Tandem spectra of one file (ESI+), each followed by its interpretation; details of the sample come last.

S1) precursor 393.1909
393.1917  1000 = C21H29O7+ (precursor);
375.1856  466;
375.1398  767;
357.1690  378 = C21H25O5+ loss of 2 H2O;
347.1493  429 = C19H23O6+ loss of C2H6O;
329.1756  562 = C20H25O4+ loss of CH2O2 + H2O;
329.1385  574 = C19H21O5+ loss of C2H8O2;
311.1640  438 = C20H23O3+ loss of CH6O4;
301.1441  361 = C18H21O4+ loss of C3H8O3;
283.1331  386 = C18H19O3+
-> Likely formula C21H28O7 ([M+H]+, ion C21H29O7+). Estimated probability 0.87. It comes off at 371 s.

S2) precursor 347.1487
347.1479  1000 = C19H23O6+ (precursor);
329.1760  208;
329.1386  276 = C19H21O5+ loss of H2O;
311.1648  119;
301.1800  138;
301.1439  240 = C18H21O4+ loss of CH2O2;
283.1693  154;
283.1331  160 = C18H19O3+ loss of CH2O2 + H2O;
255.1385  152 = C17H19O2+ loss of C2H4O4;
241.1224  107 = C16H17O2+
-> Likely formula C19H22O6 ([M+H]+, ion C19H23O6+). Estimated probability 0.76. It comes off at 372 s.
Possible structures for C19H22O6 [M+H]+ (probability): Gibberellic acid, C=C1CC23CC1(O)CCC2C12C=CC(O)C(C)(C(=O)O1)C2C3C(=O)O (17%) | Ponalactone A, CC(C)C1OC(=O)C=C2C1=CC1OC(=O)C3(C)C(O)C4OC4C2(C)C13 (6%) | something else (77%)

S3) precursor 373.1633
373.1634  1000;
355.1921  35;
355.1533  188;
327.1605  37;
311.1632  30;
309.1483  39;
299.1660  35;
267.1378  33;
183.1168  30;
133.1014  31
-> Tentative composition C19H26NaO6+. This scan alone may not settle the call. It comes off at 375 s.

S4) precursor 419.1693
419.1685  1000 = C22H27O8+ (precursor);
401.1975  82;
401.1534  171;
383.1467  77;
373.1615  85;
355.1530  113;
327.1601  65 = C20H23O4+ loss of C2H4O4;
309.1484  74 = C20H21O3+;
199.1122  65 = C14H15O+;
159.1172  65 = C12H15+
-> Tentative composition C22H27O8+. This scan alone may not settle the call. Estimated probability 0.89. It comes off at 378 s.

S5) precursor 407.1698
407.1685  1000 = C21H27O8+ (precursor);
389.1979  163;
389.1553  286;
371.1452  216;
361.1649  193 = C20H25O6+ loss of CH2O2;
343.1919  147;
343.1547  269 = C20H23O5+ loss of CH2O2 + H2O;
325.1436  187 = C20H21O4+ loss of CH6O4;
315.1603  136 = C19H23O4+ loss of C2H4O4;
297.1486  155 = C19H21O3+
-> Likely formula C21H26O8 ([M+H]+, ion C21H27O8+). Estimated probability 0.83. It comes off at 381 s.

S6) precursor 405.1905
405.1917  1000 = C22H29O7+ (precursor);
387.1828  369;
387.1351  207;
369.1709  186 = C22H25O5+ loss of 2 H2O;
359.1868  147;
345.1714  146;
341.1758  284 = C21H25O4+ loss of CH2O2 + H2O;
341.1388  210 = C20H21O5+ loss of C2H8O2;
323.1644  224 = C21H23O3+ loss of CH6O4;
295.1700  180 = C20H23O2+
-> Likely formula C22H28O7 ([M+H]+, ion C22H29O7+). Estimated probability 0.83. It comes off at 382 s.

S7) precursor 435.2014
417.1971  1000;
417.1423  681;
399.1813  806 = C23H27O6+ loss of 2 H2O;
371.1876  731;
353.1764  702;
325.1782  465;
311.1645  491 = C20H23O3+;
215.1073  497 = C14H15O2+;
121.1014  521 = C9H13+;
109.0650  511 = C7H9O+
-> Likely formula C23H30O8 ([M+H]+, ion C23H31O8+). Estimated probability 0.81. It comes off at 385 s.

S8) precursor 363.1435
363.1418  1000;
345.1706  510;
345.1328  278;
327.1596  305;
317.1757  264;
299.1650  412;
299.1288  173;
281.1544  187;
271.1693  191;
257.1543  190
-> Precursor loses H2O to 345.1328. No formula scored well. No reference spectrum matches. It comes off at 388 s.

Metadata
Source given for the study: environmental samples
Instrument: Q Exactive
Preparation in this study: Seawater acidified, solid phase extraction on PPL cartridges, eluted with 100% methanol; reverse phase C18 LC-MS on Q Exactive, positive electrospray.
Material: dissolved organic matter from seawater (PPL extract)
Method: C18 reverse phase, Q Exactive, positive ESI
Extract: solid phase extraction (PPL), methanol
Dataset: Lab ETNP 2017 and 2018
Repository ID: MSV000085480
